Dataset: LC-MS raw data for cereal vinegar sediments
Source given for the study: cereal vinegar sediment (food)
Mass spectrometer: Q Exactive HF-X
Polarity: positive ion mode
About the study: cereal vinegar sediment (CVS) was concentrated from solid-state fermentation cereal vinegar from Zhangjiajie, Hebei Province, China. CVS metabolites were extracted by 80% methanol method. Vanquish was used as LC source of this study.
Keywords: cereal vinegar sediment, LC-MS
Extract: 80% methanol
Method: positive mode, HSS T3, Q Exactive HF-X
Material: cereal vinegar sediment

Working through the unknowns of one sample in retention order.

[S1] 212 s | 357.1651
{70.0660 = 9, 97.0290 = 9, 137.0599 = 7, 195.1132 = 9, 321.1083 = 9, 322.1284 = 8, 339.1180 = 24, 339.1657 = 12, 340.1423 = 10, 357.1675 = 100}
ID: Mass differences fit C6H10O5 to 195.1132. Best ion formula, uncertain: C16H25N2O7+. A better scan would help confirm this.

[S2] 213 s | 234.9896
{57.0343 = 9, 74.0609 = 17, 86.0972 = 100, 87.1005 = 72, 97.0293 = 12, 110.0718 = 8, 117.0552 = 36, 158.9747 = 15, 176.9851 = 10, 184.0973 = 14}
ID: Small ions: 97.0293 C5H5O2+.

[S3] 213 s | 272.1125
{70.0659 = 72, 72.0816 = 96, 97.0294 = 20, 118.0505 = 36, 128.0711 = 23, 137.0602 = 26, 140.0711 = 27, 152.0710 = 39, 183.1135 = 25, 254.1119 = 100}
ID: Mass differences fit C5H8O4 to 140.0711. Small ions: 152.0710 C8H10NO2+, 72.0816 C4H10N+, 70.0659 C4H8N+. Commonly read as 70.0659 (proline immonium), though other structures fit.

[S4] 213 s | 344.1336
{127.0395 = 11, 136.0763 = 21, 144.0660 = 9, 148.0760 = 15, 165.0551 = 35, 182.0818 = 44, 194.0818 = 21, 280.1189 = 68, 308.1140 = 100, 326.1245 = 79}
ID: Mass differences fit H2O to 326.1245, 2 H2O to 308.1140, CH2O2 + H2O to 280.1189, C6H10O5 to 182.0818. Peaks explained: 326.1245 C15H20NO7+, 308.1140 C15H18NO6+, 280.1189 C14H18NO5+, 194.0818 C10H12NO3+, 182.0818 C9H12NO3+, 165.0551 C9H9O3+. Likely N-Fructosyl tyrosine, O=C(O)C(Cc1ccc(O)cc1)NCC1(O)OC(CO)C(O)C1O or a close isomer (C15H21NO8, [M+H]+). Likely class: Carboxylic acids and derivatives.
Chance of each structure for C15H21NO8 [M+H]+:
  N-(1-deoxy-fructopyranos-1-yl)-tyrosine betaine, O=C(O)C(Cc1ccc(O)cc1)NCC1(O)OCC(O)C(O)C1O: 0.18
  N-Fructosyl tyrosine, O=C(O)C(Cc1ccc(O)cc1)NCC1(O)OC(CO)C(O)C1O: 0.17
  O=C(O)C(Cc1ccc(O)cc1)NCC(=O)C(O)C(O)C(O)CO: 0.03
  something else: 0.62

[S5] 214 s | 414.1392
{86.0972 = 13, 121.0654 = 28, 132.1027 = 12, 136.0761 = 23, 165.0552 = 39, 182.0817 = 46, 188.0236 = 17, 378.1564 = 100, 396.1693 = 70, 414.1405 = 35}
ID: Small ions: 136.0761 C8H10NO+, 121.0654 C8H9O+, 86.0972 C5H12N+. Commonly read as 136.0761 (tyrosine immonium), though other structures fit.

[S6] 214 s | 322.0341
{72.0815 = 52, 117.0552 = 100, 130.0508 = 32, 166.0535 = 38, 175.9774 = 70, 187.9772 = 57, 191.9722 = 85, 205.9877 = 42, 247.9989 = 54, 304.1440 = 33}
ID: Mass differences fit C6H10O4 to 175.9774. Formula candidates: C9H12N3O8S+, score 0.58. Top candidate: [M+H]+ of C9H11N3O8S. If C9H12N3O8S+: fragments: 247.9989 C6H6N3O6S+, 205.9877 C4H4N3O5S+, 191.9722 C3H2N3O5S+, 187.9772 C4H2N3O4S+, 175.9774 C3H2N3O4S+, 117.0552 C5H9O3+.

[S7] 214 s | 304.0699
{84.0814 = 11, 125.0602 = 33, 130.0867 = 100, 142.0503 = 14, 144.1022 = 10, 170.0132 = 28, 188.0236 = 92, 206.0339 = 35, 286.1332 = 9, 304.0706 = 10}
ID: Small ions: 142.0503 C6H8NO3+, 130.0867 C6H12NO2+, 125.0602 C7H9O2+.

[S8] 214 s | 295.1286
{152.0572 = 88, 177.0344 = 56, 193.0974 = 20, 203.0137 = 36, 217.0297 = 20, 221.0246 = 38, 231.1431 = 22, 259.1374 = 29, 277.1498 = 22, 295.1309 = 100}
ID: Unknown.

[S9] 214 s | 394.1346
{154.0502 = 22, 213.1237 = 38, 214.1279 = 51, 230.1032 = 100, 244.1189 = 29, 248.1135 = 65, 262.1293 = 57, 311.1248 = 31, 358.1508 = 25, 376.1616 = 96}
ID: Assigned ions: 262.1293 C11H20NO6+, 248.1135 C10H18NO6+, 244.1189 C11H18NO5+, 230.1032 C10H16NO5+. Best ion formula, uncertain: C15H24NO11+.

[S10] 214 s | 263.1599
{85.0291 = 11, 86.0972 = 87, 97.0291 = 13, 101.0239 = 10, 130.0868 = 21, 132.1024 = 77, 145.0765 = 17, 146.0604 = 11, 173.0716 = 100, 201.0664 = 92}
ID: Small ions: 132.1024 C6H14NO2+, 130.0868 C6H12NO2+, 86.0972 C5H12N+. Commonly read as 86.0972 (leucine or isoleucine immonium), though other structures fit.

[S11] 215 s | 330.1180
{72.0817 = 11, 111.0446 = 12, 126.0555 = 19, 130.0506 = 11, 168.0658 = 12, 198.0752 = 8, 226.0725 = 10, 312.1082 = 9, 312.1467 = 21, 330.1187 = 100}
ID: Mass differences fit H2O to 312.1082, C6H10O5 to 168.0658. Small ions: 130.0506 C5H8NO3+, 126.0555 C6H8NO2+, 111.0446 C6H7O2+.

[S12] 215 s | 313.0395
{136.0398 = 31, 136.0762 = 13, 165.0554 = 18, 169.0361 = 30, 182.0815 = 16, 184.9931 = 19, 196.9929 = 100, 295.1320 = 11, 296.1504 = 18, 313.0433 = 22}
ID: Unknown.

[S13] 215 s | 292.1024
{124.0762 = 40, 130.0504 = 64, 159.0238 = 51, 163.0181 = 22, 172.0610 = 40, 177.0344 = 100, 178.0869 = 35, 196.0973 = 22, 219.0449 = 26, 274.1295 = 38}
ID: Mass differences fit C6H10O5 to 130.0504. Fragment formulas: 130.0504 C5H8NO3+, 124.0762 C7H10NO+. Best ion formula, uncertain: C11H18NO8+.

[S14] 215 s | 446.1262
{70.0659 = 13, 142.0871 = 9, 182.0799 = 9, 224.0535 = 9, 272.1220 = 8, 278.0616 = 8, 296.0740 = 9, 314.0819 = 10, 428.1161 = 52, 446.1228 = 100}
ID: Small ions: 142.0871 C7H12NO2+, 70.0659 C4H8N+. Commonly read as 70.0659 (proline immonium), though other structures fit.

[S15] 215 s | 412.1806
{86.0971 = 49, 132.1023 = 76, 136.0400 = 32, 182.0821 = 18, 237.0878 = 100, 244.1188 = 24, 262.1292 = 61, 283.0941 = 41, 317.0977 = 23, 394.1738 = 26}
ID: Best ion formula, uncertain: C16H30NO11+. This ion alone may not settle the call.

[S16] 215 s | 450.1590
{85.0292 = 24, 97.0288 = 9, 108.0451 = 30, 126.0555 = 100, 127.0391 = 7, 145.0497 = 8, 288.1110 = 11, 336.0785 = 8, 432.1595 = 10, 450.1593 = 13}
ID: Main product ions: 126.0555 C6H8NO2+, 108.0451 C6H6NO+, 97.0288 C5H5O2+, 85.0292 C4H5O2+. Likely formula C18H27NO12 ([M+H]+, ion C18H28NO12+).

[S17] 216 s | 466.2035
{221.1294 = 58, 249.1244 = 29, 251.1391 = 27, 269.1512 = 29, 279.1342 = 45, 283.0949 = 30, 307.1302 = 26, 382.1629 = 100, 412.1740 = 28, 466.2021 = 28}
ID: Mass differences fit 3 H2O to 412.1740.

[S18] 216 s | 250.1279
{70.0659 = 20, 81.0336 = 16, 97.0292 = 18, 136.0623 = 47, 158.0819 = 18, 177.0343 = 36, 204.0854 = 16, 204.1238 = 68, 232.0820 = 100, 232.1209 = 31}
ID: Mass differences fit CH2O2 to 204.1238, C6H12O6 to 70.0659. Best ion formula, uncertain: C10H20NO6+. This ion alone may not settle the call.

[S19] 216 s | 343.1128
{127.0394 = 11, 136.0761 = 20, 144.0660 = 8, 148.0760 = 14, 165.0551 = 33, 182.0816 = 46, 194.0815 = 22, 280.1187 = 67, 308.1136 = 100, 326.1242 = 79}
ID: Small ions: 148.0760 C9H10NO+, 136.0761 C8H10NO+, 127.0394 C6H7O3+. Commonly read as 136.0761 (tyrosine immonium), though other structures fit.

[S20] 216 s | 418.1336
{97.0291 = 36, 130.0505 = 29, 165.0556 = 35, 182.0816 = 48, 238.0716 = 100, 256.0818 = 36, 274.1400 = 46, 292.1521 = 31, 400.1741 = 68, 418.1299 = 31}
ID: Mass differences fit C6H10O5 to 256.0818, C6H12O6 to 238.0716. Main product ions: 256.0818 C11H14NO6+, 238.0716 C11H12NO5+, 182.0816 C9H12NO3+, 97.0291 C5H5O2+. Best ion formula, uncertain: C17H24NO11+.

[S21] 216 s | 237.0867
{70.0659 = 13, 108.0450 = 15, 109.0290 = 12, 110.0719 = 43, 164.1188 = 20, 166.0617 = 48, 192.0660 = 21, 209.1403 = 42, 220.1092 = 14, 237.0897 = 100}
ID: Mass differences fit CH3NO to 192.0660, C5H7NO3 to 108.0450. Best ion formula, uncertain: C11H13N2O4+. This ion alone may not settle the call.

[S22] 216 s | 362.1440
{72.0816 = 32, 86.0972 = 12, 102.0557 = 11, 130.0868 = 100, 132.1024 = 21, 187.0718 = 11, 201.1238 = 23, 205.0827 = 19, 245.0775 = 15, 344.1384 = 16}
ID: Small ions: 132.1024 C6H14NO2+, 130.0868 C6H12NO2+, 72.0816 C4H10N+.

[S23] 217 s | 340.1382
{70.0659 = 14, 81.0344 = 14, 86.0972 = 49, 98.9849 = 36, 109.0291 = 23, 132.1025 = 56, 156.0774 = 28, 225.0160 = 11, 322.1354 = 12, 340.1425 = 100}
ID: Small ions: 156.0774 C6H10N3O2+, 132.1025 C6H14NO2+, 86.0972 C5H12N+. Commonly read as 86.0972 (leucine or isoleucine immonium), though other structures fit.

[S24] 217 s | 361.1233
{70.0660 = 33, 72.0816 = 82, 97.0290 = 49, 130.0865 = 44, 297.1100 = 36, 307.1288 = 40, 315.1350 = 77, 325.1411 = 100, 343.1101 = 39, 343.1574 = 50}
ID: Best ion formula, uncertain: C14H21N2O9+. A better scan would help confirm this.

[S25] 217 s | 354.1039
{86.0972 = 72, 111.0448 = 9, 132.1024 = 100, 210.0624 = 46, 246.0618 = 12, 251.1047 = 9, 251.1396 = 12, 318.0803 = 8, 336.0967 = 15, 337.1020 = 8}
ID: Formula candidates: C12H20NO11+, score 0.51. If C12H20NO11+: peaks explained: 246.0618 C9H12NO7+, 210.0624 C6H12NO7+, 132.1024 C6H14NO2+, 86.0972 C5H12N+.

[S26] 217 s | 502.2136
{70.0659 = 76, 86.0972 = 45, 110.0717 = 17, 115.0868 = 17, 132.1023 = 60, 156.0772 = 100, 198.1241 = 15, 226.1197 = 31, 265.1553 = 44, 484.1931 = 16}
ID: Small ions: 156.0772 C6H10N3O2+, 132.1023 C6H14NO2+, 70.0659 C4H8N+. Commonly read as 70.0659 (proline immonium), though other structures fit.

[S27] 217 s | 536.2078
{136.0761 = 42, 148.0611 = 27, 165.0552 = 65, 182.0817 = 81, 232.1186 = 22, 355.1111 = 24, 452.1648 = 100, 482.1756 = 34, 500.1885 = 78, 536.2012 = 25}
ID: Mass differences fit 2 H2O to 500.1885. Small ions: 148.0611 C5H10NO4+, 136.0761 C8H10NO+. Commonly read as 136.0761 (tyrosine immonium), though other structures fit.

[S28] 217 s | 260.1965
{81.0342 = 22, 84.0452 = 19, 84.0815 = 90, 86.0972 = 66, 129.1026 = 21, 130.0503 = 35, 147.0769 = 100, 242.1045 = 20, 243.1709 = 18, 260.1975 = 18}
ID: Mass differences fit NH3 to 243.1709. Main product ions: 147.0769 C5H11N2O3+, 84.0815 C5H10N+. Likely H-Lys-Leu-OH, CC(C)CC(NC(=O)C(N)CCCCN)C(=O)O or a close isomer (C12H25N3O3, [M+H]+). Likely class: Carboxylic acids and derivatives.
Chance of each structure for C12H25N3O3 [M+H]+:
  Lysyl-Isoleucine, CCC(C)C(NC(=O)C(N)CCCCN)C(=O)O: 0.09
  isoleucyl-lysine, CCC(C)C(N)C(=O)NC(CCCCN)C(=O)O: 0.05
  H-Lys-Leu-OH, CC(C)CC(NC(=O)C(N)CCCCN)C(=O)O: 0.05
  6-amino-2-(2-aminohexanoylamino)hexanoic acid, CCCCC(N)C(=O)NC(CCCCN)C(=O)O: 0.03
  something else: 0.78

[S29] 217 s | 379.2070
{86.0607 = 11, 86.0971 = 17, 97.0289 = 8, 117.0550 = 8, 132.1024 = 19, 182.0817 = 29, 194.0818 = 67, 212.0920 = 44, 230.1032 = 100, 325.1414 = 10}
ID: Small ions: 132.1024 C6H14NO2+, 86.0971 C5H12N+, 86.0607 C4H8NO+. Commonly read as 86.0971 (leucine or isoleucine immonium), though other structures fit. Formula candidates: C16H31N2O8+, score 0.30.

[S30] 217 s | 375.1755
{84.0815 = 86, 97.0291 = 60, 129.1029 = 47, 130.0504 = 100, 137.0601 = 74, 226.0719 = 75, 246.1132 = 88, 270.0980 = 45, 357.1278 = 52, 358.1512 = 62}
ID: Mass differences fit NH3 to 358.1512. Formula candidates: C16H27N2O8+, score 0.74. If C16H27N2O8+: peaks explained: 246.1132 C14H16NO3+, 130.0504 C5H8NO3+.

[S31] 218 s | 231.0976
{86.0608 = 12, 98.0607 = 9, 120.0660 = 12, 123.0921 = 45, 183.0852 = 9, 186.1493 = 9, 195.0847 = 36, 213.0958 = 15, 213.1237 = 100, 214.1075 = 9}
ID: Best ion formula, uncertain: C9H15N2O5+. The call may need more than this one scan. Much of the strong signal is not assigned to this ion.

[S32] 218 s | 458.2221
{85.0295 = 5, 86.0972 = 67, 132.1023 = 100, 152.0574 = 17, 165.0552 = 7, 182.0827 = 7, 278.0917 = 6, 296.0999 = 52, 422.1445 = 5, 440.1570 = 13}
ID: Small ions: 132.1023 C6H14NO2+, 86.0972 C5H12N+. Commonly read as 86.0972 (leucine or isoleucine immonium), though other structures fit.

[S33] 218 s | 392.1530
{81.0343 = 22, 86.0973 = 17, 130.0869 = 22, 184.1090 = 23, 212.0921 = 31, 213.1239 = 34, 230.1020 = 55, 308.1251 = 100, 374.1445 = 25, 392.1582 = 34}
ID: Mass differences fit H2O to 374.1445, C6H10O5 to 230.1020. Small ions: 130.0869 C6H12NO2+, 86.0973 C5H12N+, 81.0343 C5H5O+. Commonly read as 86.0973 (leucine or isoleucine immonium), though other structures fit.

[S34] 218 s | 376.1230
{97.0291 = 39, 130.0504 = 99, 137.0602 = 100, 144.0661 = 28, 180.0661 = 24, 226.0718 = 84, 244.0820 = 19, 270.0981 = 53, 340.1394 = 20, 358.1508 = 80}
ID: Mass differences fit C5H8O4 to 244.0820. Small ions: 144.0661 C6H10NO3+, 130.0504 C5H8NO3+, 97.0291 C5H5O2+. Formula candidates: C15H22NO10+, score 0.38.
